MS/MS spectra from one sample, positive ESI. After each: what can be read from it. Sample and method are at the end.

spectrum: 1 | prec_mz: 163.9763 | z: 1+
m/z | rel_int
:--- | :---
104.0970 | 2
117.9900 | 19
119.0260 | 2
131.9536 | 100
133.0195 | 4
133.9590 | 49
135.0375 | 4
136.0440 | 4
Likely inorganic or metal-containing ion. (p = 0.80). RT = 18.8 min

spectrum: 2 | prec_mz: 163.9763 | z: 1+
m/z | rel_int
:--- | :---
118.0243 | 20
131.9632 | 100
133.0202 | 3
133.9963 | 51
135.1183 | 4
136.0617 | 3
Likely inorganic or metal-containing ion. A better scan would help confirm this. (p = 0.67). RT = 18.9 min

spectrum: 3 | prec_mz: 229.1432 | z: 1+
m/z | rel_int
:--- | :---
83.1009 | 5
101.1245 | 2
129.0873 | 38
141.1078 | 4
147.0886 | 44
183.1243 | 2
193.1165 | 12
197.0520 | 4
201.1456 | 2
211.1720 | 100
Best ion formula, uncertain: C12H21O4+. A better scan would help confirm this. Much of the strong signal is not assigned to this ion. RT = 18.9 min

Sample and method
Source: Homo sapiens
Acquired on: LTQ Orbitrap Velos (Thermo Scientific)
Run details: material: maternal plasma
Data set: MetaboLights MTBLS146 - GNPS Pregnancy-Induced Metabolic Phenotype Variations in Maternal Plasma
Keywords: Homo sapiens
Repository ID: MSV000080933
